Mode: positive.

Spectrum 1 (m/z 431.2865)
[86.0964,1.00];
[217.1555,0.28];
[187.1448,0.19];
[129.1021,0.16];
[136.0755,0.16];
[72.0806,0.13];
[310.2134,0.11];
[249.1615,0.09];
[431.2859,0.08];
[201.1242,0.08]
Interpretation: Ion formula probably C20H39N4O6+. (p = 0.58). RT = 6.0 min.
Fragment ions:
  431.2859 = precursor
  187.1448 = C9H19N2O2+
  136.0755 = C8H10NO+
  129.1021 = C6H13N2O+
  86.0964 = C5H12N+
  72.0806 = C4H10N+

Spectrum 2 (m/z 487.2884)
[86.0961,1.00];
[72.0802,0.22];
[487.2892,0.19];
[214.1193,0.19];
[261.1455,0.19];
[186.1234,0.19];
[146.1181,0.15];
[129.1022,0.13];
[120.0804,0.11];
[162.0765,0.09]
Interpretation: Small ions: 146.1181 C7H16NO2+, 129.1022 C6H13N2O+, 120.0804 C8H10N+, 86.0961 C5H12N+, 72.0802 C4H10N+. Often a marker: 86.0961 (leucine or isoleucine immonium); isomers are possible. Ranked ion formulas (unconfirmed): C21H39N6O7+ 0.17. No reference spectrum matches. RT = 5.7 min

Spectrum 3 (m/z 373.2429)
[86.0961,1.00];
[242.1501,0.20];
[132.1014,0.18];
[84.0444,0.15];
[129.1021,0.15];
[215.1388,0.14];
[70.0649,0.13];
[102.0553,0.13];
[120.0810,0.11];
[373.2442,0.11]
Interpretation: Small ions: 129.1021 C6H13N2O+, 120.0810 C8H10N+, 102.0553 C4H8NO2+, 86.0961 C5H12N+, 84.0444 C4H6NO+, 70.0649 C4H8N+. Often a marker: 86.0961 (leucine or isoleucine immonium); isomers are possible. No confident formula. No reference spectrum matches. RT = 5.3 min

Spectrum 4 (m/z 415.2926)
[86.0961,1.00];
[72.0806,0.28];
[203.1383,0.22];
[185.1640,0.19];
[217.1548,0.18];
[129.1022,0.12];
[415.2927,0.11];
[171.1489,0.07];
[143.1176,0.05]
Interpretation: Ion formula probably C20H39N4O5+. (p = 0.65). RT = 5.7 min.
Fragment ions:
  415.2927 = precursor
  217.1548 = C10H21N2O3+
  203.1383 = C9H19N2O3+
  185.1640 = C10H21N2O+
  171.1489 = C9H19N2O+
  143.1176 = C7H15N2O+
  129.1022 = C6H13N2O+
  86.0961 = C5H12N+
  72.0806 = C4H10N+

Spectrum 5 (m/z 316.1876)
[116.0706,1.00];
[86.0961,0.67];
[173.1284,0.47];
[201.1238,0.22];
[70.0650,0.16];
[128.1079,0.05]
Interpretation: Ion C14H26N3O5+, likely [M+H]+ of C14H25N3O5; structure open. (p = 1.00). RT = 2.9 min.
Ranked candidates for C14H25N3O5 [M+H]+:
  Ser-Ile-Pro, CCC(C)C(NC(=O)C(N)CO)C(=O)N1CCCC1C(=O)O (22%)
  Ser-Leu-Pro, CC(C)CC(NC(=O)C(N)CO)C(=O)N1CCCC1C(=O)O (17%)
  something else (61%)
Fragment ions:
  201.1238 = C9H17N2O3+
  173.1284 = C8H17N2O2+
  116.0706 = C5H10NO2+
  86.0961 = C5H12N+
  70.0650 = C4H8N+

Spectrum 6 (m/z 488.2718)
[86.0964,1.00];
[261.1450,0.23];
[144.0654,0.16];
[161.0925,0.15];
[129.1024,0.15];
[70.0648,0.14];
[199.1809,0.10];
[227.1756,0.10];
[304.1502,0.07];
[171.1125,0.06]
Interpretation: Small ions: 144.0654 C6H10NO3+, 129.1024 C6H13N2O+, 86.0964 C5H12N+, 70.0648 C4H8N+. Often a marker: 86.0964 (leucine or isoleucine immonium); isomers are possible. No confident formula. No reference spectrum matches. RT = 5.6 min

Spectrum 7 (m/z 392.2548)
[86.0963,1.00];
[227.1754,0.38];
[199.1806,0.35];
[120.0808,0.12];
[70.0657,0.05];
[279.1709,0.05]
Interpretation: Tentatively Leu-Leu-Phe, CC(C)CC(N)C(=O)NC(CC(C)C)C(=O)NC(Cc1ccccc1)C(=O)O or a related isomer (C21H33N3O4, [M+H]+). Class: Polypeptides. (p = 0.52). RT = 6.6 min.
Ranked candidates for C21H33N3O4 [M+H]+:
  Leu-Leu-Phe, CC(C)CC(N)C(=O)NC(CC(C)C)C(=O)NC(Cc1ccccc1)C(=O)O (21%)
  Ile-Leu-Phe, CCC(C)C(N)C(=O)NC(CC(C)C)C(=O)NC(Cc1ccccc1)C(=O)O (5%)
  Leu-Ile-Phe, CCC(C)C(NC(=O)C(N)CC(C)C)C(=O)NC(Cc1ccccc1)C(=O)O (5%)
  Ile-Ile-Phe, CCC(C)C(N)C(=O)NC(C(=O)NC(Cc1ccccc1)C(=O)O)C(C)CC (4%)
  something else (65%)
Fragment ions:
  279.1709 = C15H23N2O3+
  227.1754 = C12H23N2O2+
  199.1806 = C11H23N2O+
  120.0808 = C8H10N+
  86.0963 = C5H12N+
  70.0657 = C4H8N+

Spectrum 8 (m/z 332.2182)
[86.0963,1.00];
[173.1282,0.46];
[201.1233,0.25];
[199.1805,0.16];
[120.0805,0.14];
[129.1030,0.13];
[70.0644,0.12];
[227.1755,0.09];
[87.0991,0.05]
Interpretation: Tentatively Ser-Ile-Leu, CCC(C)C(NC(=O)C(N)CO)C(=O)NC(CC(C)C)C(=O)O or a related isomer (C15H29N3O5, [M+H]+). (p = 0.50). RT = 5.1 min.
Ranked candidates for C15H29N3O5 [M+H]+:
  Ser-Ile-Ile, CCC(C)C(NC(=O)C(NC(=O)C(N)CO)C(C)CC)C(=O)O (16%)
  Ser-Ile-Leu, CCC(C)C(NC(=O)C(N)CO)C(=O)NC(CC(C)C)C(=O)O (10%)
  Ser-Leu-Leu, CC(C)CC(NC(=O)C(CC(C)C)NC(=O)C(N)CO)C(=O)O (4%)
  Ser-Leu-Ile, CCC(C)C(NC(=O)C(CC(C)C)NC(=O)C(N)CO)C(=O)O (4%)
  something else (66%)
Fragment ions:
  227.1755 = C12H23N2O2+
  201.1233 = C9H17N2O3+
  199.1805 = C11H23N2O+
  173.1282 = C8H17N2O2+
  129.1030 = C6H13N2O+
  120.0805 = C8H10N+
  86.0963 = C5H12N+
  70.0644 = C4H8N+

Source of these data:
Organism or sample type: Vibrio
Acquired on: impact II
Medium: agar
Extract: Lyophilized
Strain: Cn26-H1
Project: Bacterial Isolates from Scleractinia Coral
